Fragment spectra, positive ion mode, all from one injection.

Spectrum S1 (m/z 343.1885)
243.100	100	C8H20O6P+ (loss of C6H12O)
98.984	78	H4O4P+
143.011	76	C2H8O5P+
101.096	52	C6H13O+
83.086	45	C6H11+
125.000	30	C2H6O4P+
199.073	27	C6H16O5P+ (loss of C8H16O2)
343.190	22	C14H32O7P+ precursor
89.060	11	C4H9O2+
187.037	8	C4H12O6P+ (loss of C10H20O)
169.026	7	C4H10O5P+ (loss of C10H22O2)
299.162	4	C12H28O6P+ (loss of C2H4O)
ID: Tentatively bis(2-butoxyethyl) 2-hydroxyethyl phosphate, CCCCOCCOP(=O)(OCCO)OCCOCCCC (C14H31O7P, [M+H]+). Confidence 0.63. It comes off at 8.2 min.
Possible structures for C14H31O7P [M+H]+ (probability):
- 0.63 bis(2-butoxyethyl) 2-hydroxyethyl phosphate, CCCCOCCOP(=O)(OCCO)OCCOCCCC
- 0.05 CCCCOCCOCCOP(=O)(O)OCCOCCCC (in silico)
- 0.32 not listed

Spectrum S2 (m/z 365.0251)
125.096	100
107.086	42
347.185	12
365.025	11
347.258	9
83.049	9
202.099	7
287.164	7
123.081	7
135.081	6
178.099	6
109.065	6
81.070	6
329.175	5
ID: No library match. No formula scored well. By mass alone: 135.081 C9H11O+, 125.096 C8H13O+, 123.081 C8H11O+, 109.065 C7H9O+, 107.086 C8H11+, 83.049 C5H7O+, 81.070 C6H9+. It comes off at 8.4 min.

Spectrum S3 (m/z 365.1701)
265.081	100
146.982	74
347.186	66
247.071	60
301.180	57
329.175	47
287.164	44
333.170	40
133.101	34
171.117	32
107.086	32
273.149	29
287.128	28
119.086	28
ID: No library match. No formula scored well. By mass alone: 171.117 C13H15+, 133.101 C10H13+, 119.086 C9H11+, 107.086 C8H11+. It comes off at 8.2 min.

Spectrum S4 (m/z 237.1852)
219.138	100
237.186	98	C15H25O2+ precursor
191.143	75	C13H19O+ (loss of C2H6O)
177.128	71	C12H17O+ (loss of C3H8O)
177.091	52
159.117	51	C12H15+ (loss of C3H10O2)
121.101	50	C9H13+ (loss of C6H12O2)
107.086	48	C8H11+ (loss of C7H14O2)
179.107	45	C11H15O2+ (loss of C4H10)
205.122	44
195.138	44	C12H19O2+ (loss of C3H6)
161.133	43	C12H17+ (loss of C3H8O2)
93.070	41	C7H9+ (loss of C8H16O2)
149.133	39	C11H17+ (loss of C4H8O2)
ID: C15H25O2+; most likely C15H24O2 as [M+H]+. No structure assigned. Confidence 0.75. It comes off at 8.3 min.

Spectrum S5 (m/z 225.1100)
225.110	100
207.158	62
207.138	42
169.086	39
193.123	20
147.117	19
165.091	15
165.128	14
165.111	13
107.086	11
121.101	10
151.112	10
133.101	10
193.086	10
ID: Best ion formula, uncertain: C10H18NaO4+. It comes off at 8.2 min.

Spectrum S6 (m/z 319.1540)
319.153	100	C18H23O5+ precursor
301.179	71
287.164	41
301.143	34	C18H21O4+ (loss of H2O)
163.112	30	C11H15O+ (loss of C7H8O4)
145.101	30	C11H13+ (loss of C7H10O5)
259.133	28	C16H19O3+ (loss of C2H4O2)
273.185	27
283.169	27
171.117	25	C13H15+ (loss of C5H8O5)
241.123	23	C16H17O2+ (loss of C2H6O3)
273.149	22	C17H21O3+ (loss of CH2O2)
259.170	20
157.101	19	C12H13+ (loss of C6H10O5)
ID: The ion is C18H23O5+. Confidence 0.98. It comes off at 8.4 min.

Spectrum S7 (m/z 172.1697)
172.170	100	C10H22NO+ precursor
116.107	17	C6H14NO+ (loss of C4H8)
130.159	17	C8H20N+ (loss of C2H2O)
ID: C10H22NO+; most likely C10H21NO as [M+H]+. No structure assigned. Likely class: Carboxylic acids and derivatives. Confidence 0.99. It comes off at 8.4 min.
Possible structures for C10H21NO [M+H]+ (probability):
- 0.39 N,N-Dibutylacetamide, CCCCN(CCCC)C(C)=O
- 0.61 not listed

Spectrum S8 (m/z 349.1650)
349.164	100	C19H25O6+ precursor
331.191	82
313.180	53
285.185	38
271.169	36	C18H23O2+ (loss of CH2O4)
331.154	32	C19H23O5+ (loss of H2O)
229.122	28	C15H17O2+ (loss of C4H8O4)
257.154	28	C17H21O2+ (loss of C2H4O4)
271.133	28	C17H19O3+ (loss of C2H6O3)
303.195	28
289.143	27	C17H21O4+ (loss of C2H4O2)
187.113	26	C13H15O+ (loss of C6H10O5)
303.159	25	C18H23O4+ (loss of CH2O2)
133.102	24	C10H13+
ID: The ion is C19H25O6+. Confidence 1.00. It comes off at 8.4 min.

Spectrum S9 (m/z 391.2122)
391.211	100	C22H31O6+ precursor
149.024	73	C8H5O3+
373.202	24	C22H29O5+ (loss of H2O)
327.196	18	C21H27O3+ (loss of CH2O2 + H2O)
313.180	16	C20H25O3+ (loss of C2H6O3)
107.086	15	C8H11+
373.163	15
119.085	15	C9H11+
159.117	14	C12H15+
199.112	14	C14H15O+ (loss of C8H16O5)
173.096	13	C12H13O+
359.147	13
133.101	13	C10H13+
121.101	13	C9H13+
ID: The ion is C22H31O6+. A better scan would help confirm this. Confidence 0.98. It comes off at 8.3 min.

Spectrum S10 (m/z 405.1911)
405.189	100	C22H29O7+ precursor
387.176	20
373.164	15	C21H25O6+ (loss of CH4O)
107.086	11	C8H11+
327.159	11	C20H23O4+ (loss of C2H6O3)
135.081	11	C9H11O+
109.065	11	C7H9O+
157.102	10	C12H13+
387.225	10
133.102	10	C10H13+
369.207	9
93.070	9	C7H9+
119.085	9	C9H11+
183.117	9	C14H15+
ID: C22H29O7+; most likely C22H28O7 as [M+H]+. No structure assigned. Likely class: Prenol lipids. Confidence 0.83. It comes off at 8.3 min.

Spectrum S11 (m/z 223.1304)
223.132	100	C11H20NaO3+ precursor
191.107	85
163.112	71	C11H15O+ (loss of H5NaO2)
135.117	36	C10H15+ (loss of CH5NaO3)
121.101	17	C9H13+ (loss of C2H7NaO3)
195.115	15
145.102	15	C11H13+ (loss of H7NaO3)
107.086	13	C8H11+ (loss of C3H9NaO3)
149.024	10
181.086	10
149.097	9	C10H13O+ (loss of CH7NaO2)
93.070	7	C7H9+ (loss of C4H11NaO3)
205.122	7
177.128	6
ID: C11H20NaO3+; most likely C11H20O3 as [M+Na]+. No structure assigned. This ion alone may not settle the call. Confidence 0.92. It comes off at 8.5 min.

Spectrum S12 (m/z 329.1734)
329.174	100	C18H26NaO4+ precursor
311.164	15
283.169	11
269.156	8
177.090	8	C11H13O2+ (loss of C7H13NaO2)
135.081	7	C9H11O+ (loss of C9H15NaO3)
183.117	7	C14H15+ (loss of C4H11NaO4)
159.081	7	C11H11O+ (loss of C7H15NaO3)
161.096	6	C11H13O+ (loss of C7H13NaO3)
131.086	6	C10H11+ (loss of C8H15NaO4)
209.134	6
223.151	6
265.159	6
119.086	6	C9H11+
ID: Best ion formula, uncertain: C18H26NaO4+. This ion alone may not settle the call. Confidence 0.88. It comes off at 8.3 min.

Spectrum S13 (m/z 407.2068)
407.206	100	C22H31O7+ precursor
389.196	49	C22H29O6+ (loss of H2O)
95.086	42	C7H11+
371.275	40
133.101	36	C10H13+
107.086	34	C8H11+
357.170	33	C21H25O5+ (loss of CH6O2)
135.081	32	C9H11O+
119.086	32	C9H11+
159.117	32	C12H15+
145.101	30	C11H13+
95.049	30	C6H7O+
255.138	30	C17H19O2+ (loss of C5H12O5)
81.070	29	C6H9+
ID: C22H31O7+; most likely C22H30O7 as [M+H]+. No structure assigned. Confidence 0.83. It comes off at 8.5 min.

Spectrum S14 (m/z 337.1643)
337.163	100	C18H25O6+ precursor
319.191	39
319.154	37	C18H23O5+ (loss of H2O)
259.134	34	C16H19O3+ (loss of C2H6O3)
217.123	33	C14H17O2+ (loss of C4H8O4)
305.138	30	C17H21O5+ (loss of CH4O)
107.086	29	C8H11+
171.117	27	C13H15+ (loss of C5H10O6)
273.149	26	C17H21O3+ (loss of CH2O2 + H2O)
231.138	26	C15H19O2+ (loss of C3H6O4)
301.179	26
273.182	25
159.117	24	C12H15+ (loss of C6H10O6)
119.086	24	C9H11+
ID: C18H25O6+; most likely C18H24O6 as [M+H]+. No structure assigned. Confidence 0.88. It comes off at 8.3 min.

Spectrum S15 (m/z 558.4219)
117.091	100	C6H13O2+
175.133	44	C9H19O3+
233.175	16	C12H25O4+
115.076	9	C6H11O2+
447.348	6
99.081	5	C6H11O+
291.217	4
101.096	4
541.398	3
ID: Tentatively PPG (9), CC(O)COC(C)COC(C)COC(C)COC(C)COC(C)COC(C)COC(C)COC(C)CO (C27H56O10, [M+NH4]+). Likely class: Organooxygen compounds. Confidence 0.67. It comes off at 8.4 min.
Possible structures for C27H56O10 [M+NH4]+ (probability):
- 0.67 PPG (9), CC(O)COC(C)COC(C)COC(C)COC(C)COC(C)COC(C)COC(C)COC(C)CO
- 0.33 not listed

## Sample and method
Source given for the study: environmental samples
Acquired on: Q-Exactive
Preparation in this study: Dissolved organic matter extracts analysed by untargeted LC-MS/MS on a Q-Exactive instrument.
Study design: Non-targeted LC-MS/MS of dissolved organic matter extracts from seawater at a pier. Runs appear to cover different sample volumes or extraction amounts (100, 500, 1000, 1L1g) with five replicates each plus blanks.
Run details: material: seawater dissolved organic matter extract; method: Q-Exactive LC-MS/MS
Study: DOM Scripps Pier - 02162016
